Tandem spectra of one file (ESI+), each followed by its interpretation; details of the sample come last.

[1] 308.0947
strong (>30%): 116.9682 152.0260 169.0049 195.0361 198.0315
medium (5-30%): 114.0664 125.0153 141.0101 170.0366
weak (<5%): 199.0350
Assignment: Tentative formulas, best first: C15H18NO4S+ 0.34. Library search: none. RT 1.6 min.

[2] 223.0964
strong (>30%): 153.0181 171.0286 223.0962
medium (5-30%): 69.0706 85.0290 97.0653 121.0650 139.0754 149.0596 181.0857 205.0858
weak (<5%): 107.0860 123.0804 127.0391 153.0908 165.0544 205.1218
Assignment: C12H15O4+; most likely C12H14O4 as [M+H]+. No structure assigned. RT 1.9 min.

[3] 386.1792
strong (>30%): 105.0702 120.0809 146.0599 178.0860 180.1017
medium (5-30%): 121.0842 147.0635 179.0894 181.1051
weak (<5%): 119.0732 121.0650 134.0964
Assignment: Tentatively COC(=O)NC(Cc1ccccc1)C(=O)NC(Cc1ccccc1)C(=O)OC or a related isomer (C21H24N2O5, [M+H]+). Class: Carboxylic acids and derivatives. What was isolated is the M+1 isotope of that ion. RT 1.9 min.

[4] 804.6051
strong (>30%): 59.0500 [C3H7O+]
medium (5-30%): 57.0708 [C4H9+] 89.0603 [C4H9O2+] 92.0209 103.0757 [C5H11O2+] 115.1119 [C7H15O+] 159.1381 [C9H19O2+] 173.1534 [C10H21O2+] 804.6037 [C40H86NO14+ (precursor)]
weak (<5%): 73.0291 87.0444 101.0603 117.0910 147.1021
Assignment: Ion formula probably C40H86NO14+. RT 3.0 min.

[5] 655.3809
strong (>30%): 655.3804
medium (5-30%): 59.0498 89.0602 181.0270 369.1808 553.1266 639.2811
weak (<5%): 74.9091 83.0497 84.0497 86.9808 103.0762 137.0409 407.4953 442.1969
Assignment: Ion formula C33H60KO10+; adduct and structure open. Another ion of the same compound would help confirm this. RT 3.3 min.

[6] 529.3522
strong (>30%): 189.1638 [C14H21+]
medium (5-30%): 57.0707 [C4H9+] 71.0862 [C5H11+] 81.0705 [C6H9+] 85.1018 [C6H13+] 92.0190 95.0860 [C7H11+] 105.0702 [C8H9+] 119.0856 [C9H11+] 147.1173 [C11H15+] 175.1480 [C13H19+] 191.1798 [C14H23+] 217.1587 [C15H21O+] 235.1685 387.2867 388.2925 425.3409 529.3498 [C32H49O6+ (precursor)]
Assignment: C32H49O6+; most likely C32H48O6 as [M+H]+. No structure assigned. RT 3.6 min.
Structure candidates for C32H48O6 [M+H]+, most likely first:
  CC1(C(=O)OCC(=O)O)CCC2(C)CCC3(C)C(=CC(=O)C4C5(C)CCC(O)C(C)(C)C5CCC43C)C2C1 (0.10)
  CC1(C(=O)O)CCC2(C)CCC3(C)C(=CC(=O)C4C5(C)CCC(OCC(=O)O)C(C)(C)C5CCC43C)C2C1 (0.06)
  none of these (0.84)

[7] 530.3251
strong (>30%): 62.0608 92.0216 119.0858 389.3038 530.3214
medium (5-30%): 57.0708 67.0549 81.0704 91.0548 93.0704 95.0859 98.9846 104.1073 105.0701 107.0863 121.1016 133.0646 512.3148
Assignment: By mass alone: 121.1016 C9H13+, 119.0858 C9H11+, 107.0863 C8H11+, 105.0701 C8H9+, 104.1073 C5H14NO+, 95.0859 C7H11+, 93.0704 C7H9+, 91.0548 C7H7+, 81.0704 C6H9+, 67.0549 C5H7+, 62.0608 C2H8NO+. Formula: undetermined. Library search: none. RT 4.1 min.

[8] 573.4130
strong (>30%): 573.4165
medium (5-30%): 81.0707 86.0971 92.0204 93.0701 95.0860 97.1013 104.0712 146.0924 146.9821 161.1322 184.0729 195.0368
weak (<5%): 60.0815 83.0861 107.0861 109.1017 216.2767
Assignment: By mass alone: 146.0924 C5H12N3O2+, 109.1017 C8H13+, 107.0861 C8H11+, 104.0712 C4H10NO2+, 97.1013 C7H13+, 95.0860 C7H11+, 93.0701 C7H9+, 86.0971 C5H12N+, 83.0861 C6H11+, 60.0815 C3H10N+. Formula: undetermined. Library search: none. RT 4.8 min.

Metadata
Sample origin: Homo sapiens
Mass spectrometer: Q-Exactive MS
Study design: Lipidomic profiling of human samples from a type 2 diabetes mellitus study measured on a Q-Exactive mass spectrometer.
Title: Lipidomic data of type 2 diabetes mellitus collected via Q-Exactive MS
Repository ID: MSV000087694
